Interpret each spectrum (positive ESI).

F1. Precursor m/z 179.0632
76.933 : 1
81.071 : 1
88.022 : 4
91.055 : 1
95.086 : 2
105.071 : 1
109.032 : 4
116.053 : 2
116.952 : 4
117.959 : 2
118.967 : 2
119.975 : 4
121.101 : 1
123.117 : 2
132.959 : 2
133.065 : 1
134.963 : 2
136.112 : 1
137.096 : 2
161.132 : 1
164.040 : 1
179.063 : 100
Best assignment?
By mass alone: 105.071 C8H9+. Observed at 889 s. Energy setting: 30.

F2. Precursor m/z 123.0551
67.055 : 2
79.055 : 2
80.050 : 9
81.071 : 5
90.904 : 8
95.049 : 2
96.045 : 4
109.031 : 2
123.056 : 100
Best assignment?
[M+H]+ of C6H6N2O, probably Nicotinamide, NC(=O)c1cccnc1. Observed at 889 s. Energy setting: 30.

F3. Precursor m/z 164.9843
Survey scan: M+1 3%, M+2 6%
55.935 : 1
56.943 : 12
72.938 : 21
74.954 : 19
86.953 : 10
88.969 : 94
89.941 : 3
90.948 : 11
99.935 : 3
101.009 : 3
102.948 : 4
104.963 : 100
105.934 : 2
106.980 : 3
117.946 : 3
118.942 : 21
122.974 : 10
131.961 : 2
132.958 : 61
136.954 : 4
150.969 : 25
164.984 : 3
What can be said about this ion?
Likely inorganic or metal-containing ion. Observed at 889 s. Energy setting: 30.

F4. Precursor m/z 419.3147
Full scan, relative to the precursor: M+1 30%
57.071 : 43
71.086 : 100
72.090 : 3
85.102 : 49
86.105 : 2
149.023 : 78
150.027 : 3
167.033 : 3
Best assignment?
By mass alone: 85.102 C6H13+, 71.086 C5H11+. Observed at 890 s. Energy setting: 30.

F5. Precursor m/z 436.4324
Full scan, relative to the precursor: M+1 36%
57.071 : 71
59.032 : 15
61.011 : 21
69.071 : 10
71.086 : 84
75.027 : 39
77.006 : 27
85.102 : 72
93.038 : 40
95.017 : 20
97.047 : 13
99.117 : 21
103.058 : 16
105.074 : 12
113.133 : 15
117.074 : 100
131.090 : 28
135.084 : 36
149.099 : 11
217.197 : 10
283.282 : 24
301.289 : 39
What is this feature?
By mass alone: 113.133 C8H17+, 99.117 C7H15+, 85.102 C6H13+. Observed at 890 s. Energy setting: 30.

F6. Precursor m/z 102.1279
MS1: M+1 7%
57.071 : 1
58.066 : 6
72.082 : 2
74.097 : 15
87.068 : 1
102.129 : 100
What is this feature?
[M+H]+ of C6H15N, probably Triethylamine, CCN(CC)CC. Likely class: Organonitrogen compounds. Observed at 891 s. Energy setting: 30.
Possible structures for C6H15N [M+H]+ (probability): Triethylamine, CCN(CC)CC: 0.78; none of these: 0.22
Peak formulas, by exact mass: 57.071 C4H9+ (loss of C2H7N); 58.066 C3H8N+ (loss of C3H8); 72.082 C4H10N+ (loss of C2H6); 74.097 C4H12N+ (loss of C2H4); 102.129 precursor

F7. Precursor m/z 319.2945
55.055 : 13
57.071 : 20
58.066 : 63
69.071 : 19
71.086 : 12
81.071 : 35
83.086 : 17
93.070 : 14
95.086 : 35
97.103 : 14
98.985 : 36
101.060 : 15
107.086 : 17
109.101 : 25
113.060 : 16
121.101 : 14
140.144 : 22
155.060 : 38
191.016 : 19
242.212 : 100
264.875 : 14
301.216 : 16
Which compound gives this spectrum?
By mass alone: 113.060 C6H9O2+, 109.101 C8H13+, 107.086 C8H11+, 101.060 C5H9O2+, 95.086 C7H11+, 93.070 C7H9+, 83.086 C6H11+. Observed at 891 s. Energy setting: 30.

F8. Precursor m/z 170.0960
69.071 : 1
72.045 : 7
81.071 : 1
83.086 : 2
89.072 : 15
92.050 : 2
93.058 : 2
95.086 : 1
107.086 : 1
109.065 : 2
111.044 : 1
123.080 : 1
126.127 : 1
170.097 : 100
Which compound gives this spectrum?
Ion formula C12H12N+; adduct and structure open. Observed at 891 s. Energy setting: 30.

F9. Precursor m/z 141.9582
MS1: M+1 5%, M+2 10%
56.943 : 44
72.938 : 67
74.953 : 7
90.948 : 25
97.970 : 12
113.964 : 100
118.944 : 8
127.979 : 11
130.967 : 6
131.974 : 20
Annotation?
Likely inorganic or metal-containing ion. Observed at 891 s. Energy setting: 30.

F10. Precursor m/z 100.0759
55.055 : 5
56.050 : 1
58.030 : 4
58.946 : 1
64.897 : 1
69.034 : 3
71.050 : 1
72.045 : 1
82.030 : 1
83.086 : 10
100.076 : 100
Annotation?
Ion formula probably C5H10NO+. Observed at 891 s. Energy setting: 30.
Peak formulas, by exact mass: 55.055 C4H7+ (loss of CH3NO); 56.050 C3H6N+ (loss of C2H4O); 58.030 C2H4NO+ (loss of C3H6); 69.034 C4H5O+ (loss of CH5N); 71.050 C4H7O+ (loss of CH3N); 72.045 C3H6NO+ (loss of C2H4); 100.076 precursor

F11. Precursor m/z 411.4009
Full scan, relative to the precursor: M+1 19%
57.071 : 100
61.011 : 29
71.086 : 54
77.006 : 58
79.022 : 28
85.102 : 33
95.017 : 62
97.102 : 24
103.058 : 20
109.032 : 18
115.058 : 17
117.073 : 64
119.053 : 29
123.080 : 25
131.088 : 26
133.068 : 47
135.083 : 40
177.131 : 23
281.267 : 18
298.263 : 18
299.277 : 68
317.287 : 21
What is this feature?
By mass alone: 97.102 C7H13+, 85.102 C6H13+. Observed at 892 s. Energy setting: 30.

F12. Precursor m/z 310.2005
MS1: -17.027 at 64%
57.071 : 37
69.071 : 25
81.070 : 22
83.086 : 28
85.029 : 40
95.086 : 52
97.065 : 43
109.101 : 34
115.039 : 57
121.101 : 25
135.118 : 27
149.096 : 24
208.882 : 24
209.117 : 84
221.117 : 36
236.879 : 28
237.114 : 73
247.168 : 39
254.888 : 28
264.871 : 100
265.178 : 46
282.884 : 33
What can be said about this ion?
Ion formula probably C17H28NO4+. Observed at 892 s. Energy setting: 30.
Peak formulas, by exact mass: 57.071 C4H9+; 69.071 C5H9+; 81.070 C6H9+; 83.086 C6H11+; 85.029 C4H5O2+; 95.086 C7H11+; 97.065 C6H9O+; 109.101 C8H13+; 115.039 C5H7O3+; 121.101 C9H13+; 135.118 C10H15+; 149.096 C10H13O+; 209.117 C12H17O3+; 221.117 C13H17O3+ (loss of C4H11NO); 237.114 C13H17O4+ (loss of C4H11N)

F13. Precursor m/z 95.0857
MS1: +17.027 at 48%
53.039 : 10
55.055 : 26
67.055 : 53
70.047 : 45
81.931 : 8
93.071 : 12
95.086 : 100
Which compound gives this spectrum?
Precursor loses C2H4 to 67.055, C3H6 to 53.039. Observed at 892 s. Energy setting: 30.

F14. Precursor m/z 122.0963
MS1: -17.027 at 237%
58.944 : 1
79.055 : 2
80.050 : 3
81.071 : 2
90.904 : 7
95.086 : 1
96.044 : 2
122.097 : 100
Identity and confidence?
C8H12N+; most likely C8H11N as [M+H]+. No structure assigned. Observed at 893 s. Energy setting: 30.

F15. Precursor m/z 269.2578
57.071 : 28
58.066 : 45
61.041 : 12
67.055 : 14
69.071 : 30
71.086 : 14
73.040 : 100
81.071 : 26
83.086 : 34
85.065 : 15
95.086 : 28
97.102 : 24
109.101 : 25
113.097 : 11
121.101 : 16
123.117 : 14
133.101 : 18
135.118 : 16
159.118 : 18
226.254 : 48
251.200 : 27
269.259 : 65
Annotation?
C16H33N2O+; most likely C16H32N2O as [M+H]+. No structure assigned. This scan alone may not settle the call. Observed at 893 s. Energy setting: 30.
Peak formulas, by exact mass: 57.071 C4H9+; 58.066 C3H8N+; 67.055 C5H7+; 69.071 C5H9+; 71.086 C5H11+; 73.040 C2H5N2O+; 81.071 C6H9+; 83.086 C6H11+; 85.065 C5H9O+; 95.086 C7H11+; 97.102 C7H13+; 109.101 C8H13+; 113.097 C7H13O+; 121.101 C9H13+; 123.117 C9H15+; 133.101 C10H13+; 135.118 C10H15+; 226.254 C15H32N+ (loss of HNCO); 269.259 precursor

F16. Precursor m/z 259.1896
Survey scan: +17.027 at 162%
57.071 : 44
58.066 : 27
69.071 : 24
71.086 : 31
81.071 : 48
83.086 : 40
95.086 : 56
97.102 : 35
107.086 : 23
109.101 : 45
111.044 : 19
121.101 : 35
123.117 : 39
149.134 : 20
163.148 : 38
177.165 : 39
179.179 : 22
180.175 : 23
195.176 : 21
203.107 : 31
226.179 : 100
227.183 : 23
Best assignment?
C14H27O4+; most likely C14H26O4 as [M+H]+. No structure assigned. Observed at 893 s. Energy setting: 30.
Peak formulas, by exact mass: 57.071 C4H9+; 69.071 C5H9+; 71.086 C5H11+; 81.071 C6H9+; 83.086 C6H11+; 95.086 C7H11+; 97.102 C7H13+; 107.086 C8H11+; 109.101 C8H13+; 111.044 C6H7O2+; 121.101 C9H13+; 123.117 C9H15+; 149.134 C11H17+; 163.148 C12H19+ (loss of C2H8O4); 177.165 C13H21+ (loss of CH6O4)

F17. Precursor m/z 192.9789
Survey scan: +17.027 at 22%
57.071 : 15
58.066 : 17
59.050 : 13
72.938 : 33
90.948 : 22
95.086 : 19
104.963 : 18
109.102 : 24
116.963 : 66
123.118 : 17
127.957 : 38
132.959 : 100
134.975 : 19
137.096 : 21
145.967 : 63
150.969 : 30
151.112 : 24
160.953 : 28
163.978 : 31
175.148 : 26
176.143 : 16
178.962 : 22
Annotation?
Likely inorganic or metal-containing ion. Observed at 893 s. Energy setting: 30.

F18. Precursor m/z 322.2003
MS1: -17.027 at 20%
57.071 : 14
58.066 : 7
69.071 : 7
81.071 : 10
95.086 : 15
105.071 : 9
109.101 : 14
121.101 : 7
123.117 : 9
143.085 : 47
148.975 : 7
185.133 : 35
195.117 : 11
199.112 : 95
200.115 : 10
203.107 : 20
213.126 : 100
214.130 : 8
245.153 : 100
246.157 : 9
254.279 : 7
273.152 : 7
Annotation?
C18H28NO4+; most likely C18H24O4 as [M+NH4]+. No structure assigned. Observed at 894 s. Energy setting: 30.

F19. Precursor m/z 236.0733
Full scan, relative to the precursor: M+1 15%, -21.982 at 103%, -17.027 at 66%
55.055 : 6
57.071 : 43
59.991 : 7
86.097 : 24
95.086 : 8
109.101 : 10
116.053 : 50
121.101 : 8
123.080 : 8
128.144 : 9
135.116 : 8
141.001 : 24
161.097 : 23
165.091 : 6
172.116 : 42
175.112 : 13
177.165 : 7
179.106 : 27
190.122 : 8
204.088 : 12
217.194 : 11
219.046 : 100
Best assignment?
Ion formula probably C12H14NO2S+. Observed at 894 s. Energy setting: 30.

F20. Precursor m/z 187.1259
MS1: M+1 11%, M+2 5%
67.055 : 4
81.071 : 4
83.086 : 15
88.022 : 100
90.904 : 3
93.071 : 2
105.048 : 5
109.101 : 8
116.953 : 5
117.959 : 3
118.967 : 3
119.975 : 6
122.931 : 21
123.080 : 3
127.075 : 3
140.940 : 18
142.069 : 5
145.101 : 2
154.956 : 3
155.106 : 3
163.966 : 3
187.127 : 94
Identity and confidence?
Tentatively 3-cyclohexyl-1,1-dimethylthiourea, CN(C)C(=S)NC1CCCCC1 (C9H18N2S, [M+H]+). Observed at 895 s. Energy setting: 30.
Possible structures for C9H18N2S [M+H]+ (probability): 3-cyclohexyl-1,1-dimethylthiourea, CN(C)C(=S)NC1CCCCC1: 0.62; none of these: 0.38
Peak formulas, by exact mass: 83.086 C6H11+; 88.022 C3H6NS+ (loss of C6H13N); 105.048 C3H9N2S+ (loss of C6H10); 109.101 C8H13+ (loss of CH6N2S); 142.069 C7H12NS+ (loss of C2H7N); 187.127 precursor

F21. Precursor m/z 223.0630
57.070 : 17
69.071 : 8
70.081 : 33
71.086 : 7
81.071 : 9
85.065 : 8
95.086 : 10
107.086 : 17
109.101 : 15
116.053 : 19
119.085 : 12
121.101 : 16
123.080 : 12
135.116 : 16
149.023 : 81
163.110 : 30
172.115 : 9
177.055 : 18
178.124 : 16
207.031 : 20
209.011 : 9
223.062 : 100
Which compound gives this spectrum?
By mass alone: 107.086 C8H11+, 95.086 C7H11+, 85.065 C5H9O+, 57.070 C4H9+. Observed at 895 s. Energy setting: 30.

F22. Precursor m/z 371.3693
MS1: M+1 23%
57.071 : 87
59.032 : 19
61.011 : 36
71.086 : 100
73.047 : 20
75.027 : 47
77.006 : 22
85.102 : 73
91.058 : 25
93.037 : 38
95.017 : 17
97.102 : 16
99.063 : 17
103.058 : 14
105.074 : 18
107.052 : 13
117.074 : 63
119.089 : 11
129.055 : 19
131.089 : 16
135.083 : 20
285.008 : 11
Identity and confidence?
By mass alone: 129.055 C6H9O3+, 97.102 C7H13+, 85.102 C6H13+. Observed at 895 s. Energy setting: 30.

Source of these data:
Sample origin: Homo sapiens
Instrument: Agilent 6545 QTOF
Material: breast cancer cells
Genotype: control (empty vector)
Extract: 80% methanol
Strain: MDA-MB-231
Run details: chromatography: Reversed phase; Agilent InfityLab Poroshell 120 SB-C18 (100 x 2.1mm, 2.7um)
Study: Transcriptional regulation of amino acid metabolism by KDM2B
